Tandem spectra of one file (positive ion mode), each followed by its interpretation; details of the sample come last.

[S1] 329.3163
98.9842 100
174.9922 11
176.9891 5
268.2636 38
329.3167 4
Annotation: C19H41N2O2+; most likely C19H40N2O2 as [M+H]+. No structure assigned. Some main peaks are unassigned, so the spectrum may be mixed. It comes off at 9.5 min.

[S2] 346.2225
81.0701 27 C6H9+
87.0441 19 C4H7O2+
91.0543 48 C7H7+
95.0856 28 C7H11+
98.9842 79
109.1012 19 C8H13+
113.0597 49 C6H9O2+
121.1013 22 C9H13+
133.0649 21 C9H9O+
135.0805 47 C9H11O+
157.1223 30 C9H17O2+ loss of C8H15NO4
211.2057 100 C14H27O+ loss of C3H5NO5
293.2115 23
311.1653 38
Annotation: Tentative composition C17H32NO6+. This scan alone may not settle the call. It comes off at 9.5 min.

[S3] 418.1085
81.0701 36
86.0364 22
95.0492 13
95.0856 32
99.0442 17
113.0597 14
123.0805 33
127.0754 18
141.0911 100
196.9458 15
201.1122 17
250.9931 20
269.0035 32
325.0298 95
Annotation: Tentative formulas, best first: C11H26NNaO12P+ (score 0.10, explains 95%). Low-mass fragments fit 141.0911 C8H13O2+, 127.0754 C7H11O2+, 123.0805 C8H11O+, 113.0597 C6H9O2+, 99.0442 C5H7O2+, 95.0856 C7H11+, 95.0492 C6H7O+, 81.0701 C6H9+. It comes off at 9.5 min.

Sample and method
Source given for the study: environmental samples
Mass spectrometer: Q Exactive
Study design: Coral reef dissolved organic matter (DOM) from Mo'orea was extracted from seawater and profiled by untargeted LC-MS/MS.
Setting: coral reef, Mo'orea
Material: seawater DOM (PPL extract)
Method: Q Exactive LC-MS/MS, PPL extract
Data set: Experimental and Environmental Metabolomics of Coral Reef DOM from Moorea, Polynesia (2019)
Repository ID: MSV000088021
